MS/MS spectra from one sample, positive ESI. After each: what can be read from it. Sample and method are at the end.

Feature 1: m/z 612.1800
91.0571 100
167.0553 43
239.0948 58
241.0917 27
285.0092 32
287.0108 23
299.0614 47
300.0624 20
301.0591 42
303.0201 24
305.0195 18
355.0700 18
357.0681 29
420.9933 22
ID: Likely siloxane background ion. This scan alone may not settle the call. Confidence 0.93. Retention time: 22.6 min.

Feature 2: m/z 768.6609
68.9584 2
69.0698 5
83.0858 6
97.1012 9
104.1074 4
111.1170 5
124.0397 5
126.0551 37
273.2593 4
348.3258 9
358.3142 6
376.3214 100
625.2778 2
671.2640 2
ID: By mass alone: 126.0551 C6H8NO2+, 111.1170 C8H15+, 97.1012 C7H13+, 83.0858 C6H11+. Retention time: 22.7 min.

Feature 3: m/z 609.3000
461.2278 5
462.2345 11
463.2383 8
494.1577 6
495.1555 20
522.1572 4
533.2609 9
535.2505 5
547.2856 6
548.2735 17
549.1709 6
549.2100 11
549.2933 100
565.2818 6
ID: Not annotated. Retention time: 22.0 min.

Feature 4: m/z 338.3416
69.0697 51 C5H9+
81.0697 41 C6H9+
83.0853 96 C6H11+
95.0853 60 C7H11+
97.1010 100 C7H13+
109.1011 48 C8H13+
111.1167 61 C8H15+
114.0913 45 C6H12NO+
121.1012 46 C9H13+
135.1168 60 C10H15+
149.1326 50 C11H17+
303.3045 50 C22H39+ (loss of H2O + NH3)
321.3157 33 C22H41O+ (loss of NH3)
338.3418 68 C22H44NO+ precursor
ID: A weak lead: FA 22:1 amide, C22H43NO, [M+H]+. Confidence 0.51. Retention time: 22.3 min.

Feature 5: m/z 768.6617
69.0695 4
83.0853 7 C6H11+
97.1011 10 C7H13+
104.1064 3
111.1164 6 C8H15+
124.0388 3
126.0550 30 C6H8NO2+
348.3252 11 C23H42NO+
358.3132 6
376.3211 100 C24H42NO2+
377.3266 5
419.3630 2
649.5155 3
ID: Ion formula probably C48H86N3O4+. Confidence 0.57. Retention time: 22.5 min.

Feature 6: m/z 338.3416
69.0697 55 C5H9+
81.0697 46 C6H9+
83.0853 88 C6H11+
95.0854 59 C7H11+
97.1010 100 C7H13+
100.0755 40 C5H10NO+
109.1011 44 C8H13+
111.1167 53 C8H15+
114.0913 58 C6H12NO+
121.1011 45 C9H13+
135.1169 56 C10H15+
149.1326 43 C11H17+
303.3047 41 C22H39+ (loss of H2O + NH3)
338.3419 75 C22H44NO+ precursor
ID: Likely formula C22H43NO ([M+H]+, ion C22H44NO+). Confidence 0.96. Retention time: 22.1 min.

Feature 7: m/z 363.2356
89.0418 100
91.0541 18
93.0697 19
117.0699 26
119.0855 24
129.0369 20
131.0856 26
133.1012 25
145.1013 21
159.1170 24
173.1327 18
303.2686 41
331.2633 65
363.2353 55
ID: Ranked ion formulas (unconfirmed): C22H35O2S+ 0.83. Assuming C22H35O2S+: assigned ions: 331.2633 C22H35O2+, 303.2686 C21H35O+, 173.1327 C13H17+, 159.1170 C12H15+, 145.1013 C11H13+, 133.1012 C10H13+, 131.0856 C10H11+, 129.0369 C6H9OS+, 119.0855 C9H11+, 117.0699 C9H9+, 93.0697 C7H9+, 91.0541 C7H7+, 89.0418 C4H9S+. Retention time: 21.2 min.

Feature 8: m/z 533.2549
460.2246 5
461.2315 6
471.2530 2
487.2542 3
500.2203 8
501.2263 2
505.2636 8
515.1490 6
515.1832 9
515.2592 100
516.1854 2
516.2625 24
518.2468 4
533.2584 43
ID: Ion formula probably C33H33N4O3+. This scan alone may not settle the call. Retention time: 21.2 min.

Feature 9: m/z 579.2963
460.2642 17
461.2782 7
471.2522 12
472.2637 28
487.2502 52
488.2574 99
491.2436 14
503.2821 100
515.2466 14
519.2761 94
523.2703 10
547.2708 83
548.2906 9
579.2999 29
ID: Losses from the precursor: CH4O to 547.2708, C2H4O2 to 519.2761. Retention time: 21.9 min.

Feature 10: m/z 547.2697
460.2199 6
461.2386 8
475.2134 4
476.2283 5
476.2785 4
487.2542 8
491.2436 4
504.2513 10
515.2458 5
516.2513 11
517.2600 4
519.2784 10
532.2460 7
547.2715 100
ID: Losses from the precursor: CH2O to 517.2600. Retention time: 22.1 min.

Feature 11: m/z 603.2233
444.2286 7
471.2211 7
482.2116 10 C34H28NO2+
483.2306 8
484.2011 9 C32H26N3O2+
498.2048 100
499.2124 76
500.2180 7
520.2087 10
527.1425 7
527.2070 80 C33H27N4O3+ (loss of C2H4O3)
529.2014 14
543.2023 7 C33H27N4O4+ (loss of C2H4O2)
548.2224 6
ID: Ion formula probably C35H31N4O6+. Confidence 0.56. Retention time: 20.9 min.
Structure candidates for C35H30N4O6 [M+H]+, most likely first: C=CC1=C(C)c2cc3[nH]c(cc4nc(c5c6[nH]c(cc1n2)c(C)c6C(=O)C5(O)C(=O)OC)C(C=CC(=O)O)=C4C)c(C)c3C=C (42%); C=CC1=C(C)C2=NC1=CC1=C(C)C3=C(O)C(C(=O)OC)C(=C4N=C(C=c5[nH]c(c(C=C)c5C)=C2)C(C)=C4C=CC2(O)OO2)C3=N1 (4%); other (54%)

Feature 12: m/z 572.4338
81.0701 2
82.0652 6 C5H8N+
83.0857 3
107.0864 3
109.1019 3
121.1019 3
124.0068 6 C2H6NO3S+
138.0218 8 C3H8NO3S+
150.0220 16 C4H8NO3S+
250.2549 3
264.2686 100 C18H34N+
266.2864 3
346.2055 3
346.2411 71 C18H36NO3S+
ID: Likely formula C32H61NO5S ([M+H]+, ion C32H62NO5S+). Confidence 0.77. Retention time: 22.4 min.
Structure candidates, most likely first: CCCCC=CCCCCCCCC(=O)NC(CS(=O)(=O)O)C(O)C=CCCCCCCCCCCCCC as [M+H]+ (43%); CCCCCCCCCCCCCC=CC(O)C(CS(=O)(=O)O)NC(=O)C(O)CCCCCCCCCCCC as [M+H-H2O]+ (8%); other (49%)

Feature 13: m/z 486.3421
59.0490 9 C3H7O+
71.0853 6 C5H11+
85.1009 4
87.0441 3
117.0546 100 C5H9O3+
121.0648 25 C8H9O+
135.0805 12 C9H11O+
147.0804 6 C10H11O+
149.0962 16 C10H13O+
161.0804 4
163.1122 3
165.0911 8 C10H13O2+
209.1167 3
291.2319 5 C19H31O2+
ID: [M+NH4]+ of C26H44O7; a weak lead is CCCCCCCCCc1ccc(OCCOCCOCCOCCOCC(=O)OC)cc1 or something close to it. Confidence 0.52. Retention time: 20.5 min.
Structure candidates for C26H44O7 [M+NH4]+, most likely first: CCCCCCCCCc1ccc(OCCOCCOCCOCCOCC(=O)OC)cc1 (27%); other (73%)

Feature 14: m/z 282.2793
69.0698 48 C5H9+
83.0854 75 C6H11+
95.0855 45 C7H11+
97.1010 81 C7H13+
100.0755 32 C5H10NO+
109.1013 34 C8H13+
111.1168 47 C8H15+
114.0914 47 C6H12NO+
121.1012 37 C9H13+
135.1169 58 C10H15+
149.1324 40 C11H17+
247.2425 72 C18H31+ (loss of H2O + NH3)
265.2523 36 C18H33O+ (loss of NH3)
282.2793 100 C18H36NO+ precursor
ID: A weak lead: FA 18:1 amide, C18H35NO, [M+H]+. Confidence 0.52. Retention time: 20.7 min.

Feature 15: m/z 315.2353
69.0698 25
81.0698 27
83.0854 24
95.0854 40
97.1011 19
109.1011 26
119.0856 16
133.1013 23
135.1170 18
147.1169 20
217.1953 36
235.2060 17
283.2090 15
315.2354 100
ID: Losses from the precursor: CH4O to 283.2090. Ranked ion formulas (unconfirmed): C18H35O2S+ 0.89. Assuming C18H35O2S+: fragments: 283.2090 C17H31OS+, 235.2060 C16H27O+, 217.1953 C16H25+, 147.1169 C11H15+, 135.1170 C10H15+, 133.1013 C10H13+, 119.0856 C9H11+, 109.1011 C8H13+, 97.1011 C7H13+, 95.0854 C7H11+, 83.0854 C6H11+, 81.0698 C6H9+, 69.0698 C5H9+. Retention time: 21.4 min.

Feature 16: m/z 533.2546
433.2438 2
460.2256 9
461.2328 11 C30H29N4O+ (loss of C3H4O2)
471.2562 3
476.2594 3
487.2553 3
489.2728 2
500.2205 7
505.2639 8
515.1496 5
515.1819 7
515.2448 100 C33H31N4O2+ (loss of H2O)
518.2321 4
533.2560 53 C33H33N4O3+ precursor
ID: Likely formula C33H32N4O3 ([M+H]+, ion C33H33N4O3+). Confidence 0.77. Retention time: 21.2 min.

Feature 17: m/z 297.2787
69.0697 65 C5H9+
81.0697 55 C6H9+
83.0854 90 C6H11+
95.0854 74 C7H11+
97.1010 100 C7H13+
107.0854 44 C8H11+
109.1011 53 C8H13+
111.1167 49 C8H15+
121.1011 74 C9H13+
135.1169 96 C10H15+
149.1326 74 C11H17+
163.1482 54 C12H19+
247.2421 81 C18H31+ (loss of CH6O2)
265.2526 50 C18H33O+ (loss of CH4O)
ID: A weak lead: FA 18:1 methyl ester, C19H36O2, [M+H]+. Confidence 0.64. Retention time: 21.7 min.

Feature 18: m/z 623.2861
433.2015 5
435.2178 5
476.2193 10
477.2276 10
489.2294 5 C31H29N4O2+
521.2566 23 C34H35NO4+•
522.2593 10
563.1547 5
563.1938 9
563.2648 100 C34H35N4O4+ (loss of C2H4O2)
564.2850 40 C35H38N3O4+ (loss of CHNO2)
580.2859 4
581.2937 17
582.2787 6
ID: Likely formula C36H38N4O6 ([M+H]+, ion C36H39N4O6+). Likely class: Tetrapyrroles and derivatives. Confidence 0.81. Retention time: 21.1 min.

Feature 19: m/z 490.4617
69.0712 14
81.0714 22
83.0871 18
91.0558 15
95.0872 27
97.1028 20
109.1028 18
119.0871 17
133.1012 14 C10H13+
252.2321 100 C16H30NO+
262.2530 45 C18H32N+
306.2800 14 C20H36NO+
472.4510 86 C32H58NO+ (loss of H2O)
473.4544 14
ID: Likely the lipid Cer 32:2;O2 (C32H61NO3, [M+H-H2O]+). This scan alone may not settle the call. Confidence 0.76. Retention time: 21.4 min.

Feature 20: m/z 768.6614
69.0699 4
83.0858 5 C6H11+
97.1009 9 C7H13+
111.1171 6 C8H15+
124.0399 4
126.0549 34 C6H8NO2+
265.9332 2
273.2590 4
317.0805 3
348.3271 11
358.3162 7
376.3211 100 C24H42NO2+
419.3708 3
746.4382 3
ID: Ion formula probably C48H86N3O4+. Confidence 0.57. Retention time: 22.8 min.

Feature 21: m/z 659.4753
81.0696 13 C6H9+
94.0650 7 C6H8N+
95.0854 11 C7H11+
238.2166 13 C15H28NO+
262.2172 11 C17H28NO+
262.2531 100 C18H32N+
264.2323 18 C17H30NO+
280.2272 24 C17H30NO2+
290.2484 8 C19H32NO+
316.2646 8
454.4394 12 C32H56N+
470.4368 16 C32H56NO+
482.4360 23 C33H56NO+
500.4608 34
ID: Likely the lipid PE-Cer 33:3;O3 (C35H67N2O7P, [M+H]+). Confidence 0.84. Retention time: 21.3 min.

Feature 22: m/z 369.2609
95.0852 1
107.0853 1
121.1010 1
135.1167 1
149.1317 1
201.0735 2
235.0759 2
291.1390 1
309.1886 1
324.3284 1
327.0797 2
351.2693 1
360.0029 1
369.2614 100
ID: The ion is C19H38NaO5+. Another ion of the same compound would help confirm this. Retention time: 20.4 min.

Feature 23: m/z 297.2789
69.0697 65 C5H9+
81.0698 66 C6H9+
83.0853 100 C6H11+
95.0854 80 C7H11+
97.1009 94 C7H13+
107.0854 47 C8H11+
109.1011 61 C8H13+
111.1168 55 C8H15+
121.1012 77 C9H13+
122.0712 79
135.1170 100 C10H15+
149.1326 96 C11H17+
247.2419 77 C18H31+ (loss of CH6O2)
265.2527 51 C18H33O+ (loss of CH4O)
ID: A weak lead: FA 18:1 methyl ester, C19H36O2, [M+H]+. Confidence 0.64. Retention time: 20.9 min.

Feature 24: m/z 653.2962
421.2417 3
465.2280 40
479.2464 11 C32H33NO3+•
480.2522 25
492.2274 2
503.2444 40 C32H31N4O2+
535.2701 37
551.2776 4
561.2650 6
579.1881 10
579.2784 100
593.2957 5
594.3004 3
621.2906 3
ID: Likely formula C37H40N4O7 ([M+H]+, ion C37H41N4O7+). This scan alone may not settle the call. Confidence 0.72. Retention time: 22.1 min.

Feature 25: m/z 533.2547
433.2390 5 C29H29N4+
460.2254 13 C30H28N4O+•
461.2321 19
462.2365 5
476.2618 3
477.2687 3
487.2535 3
500.2206 7
505.2622 8
506.2634 3
515.2443 100 C33H31N4O2+ (loss of H2O)
516.2473 33
518.2311 4
533.2550 67 C33H33N4O3+ precursor
ID: Ion formula probably C33H33N4O3+. Confidence 0.60. Retention time: 21.3 min.

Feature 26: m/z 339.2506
69.0694 1 C5H9+
81.0695 1 C6H9+
91.0378 1
95.0851 1 C7H11+
107.0852 1 C8H11+
109.1006 1 C8H13+
121.1009 1 C9H13+
123.1165 1 C9H15+
133.1008 1 C10H13+
135.1166 1 C10H15+
209.1318 1
265.1942 1
324.1528 1
339.2507 100 C18H36NaO4+ precursor
ID: [M+Na]+ of C18H36O4; a weak lead is 9,10-Dihydroxystearic acid, CCCCCCCCC(O)C(O)CCCCCCCC(=O)O or something close to it. Confidence 0.63. Retention time: 20.8 min.
Structure candidates for C18H36O4 [M+Na]+, most likely first: 9,10-Dihydroxystearic acid, CCCCCCCCC(O)C(O)CCCCCCCC(=O)O (43%); other (57%)

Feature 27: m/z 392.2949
158.0964 2
173.1199 6
263.1432 3
280.1697 81 C19H22NO+
281.1730 12
320.2009 3
334.2171 2
335.2244 4
336.2322 91 C23H30NO+ (loss of C4H8)
337.2355 18
362.2479 2
377.2718 2
392.2949 100 C27H38NO+ precursor
ID: Likely formula C27H37NO ([M+H]+, ion C27H38NO+). Confidence 0.80. Retention time: 21.7 min.

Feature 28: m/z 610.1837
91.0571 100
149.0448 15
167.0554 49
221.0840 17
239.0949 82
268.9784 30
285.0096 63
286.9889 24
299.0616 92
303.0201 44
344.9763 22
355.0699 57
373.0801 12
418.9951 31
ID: Likely siloxane background ion. Confidence 0.95. Retention time: 22.6 min.

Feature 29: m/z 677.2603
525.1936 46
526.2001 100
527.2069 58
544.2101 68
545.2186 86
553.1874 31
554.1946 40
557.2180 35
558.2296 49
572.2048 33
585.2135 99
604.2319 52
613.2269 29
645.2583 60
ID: Losses from the precursor: C5H8O4 to 545.2186. Retention time: 22.0 min.

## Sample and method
Source given for the study: environmental samples
MS platform: Q Exactive
Preparation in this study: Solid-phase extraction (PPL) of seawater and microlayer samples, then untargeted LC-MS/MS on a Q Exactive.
Material: total organic matter
Setting: seaspray mesocosm
Extract: solid-phase extraction (PPL)
Project: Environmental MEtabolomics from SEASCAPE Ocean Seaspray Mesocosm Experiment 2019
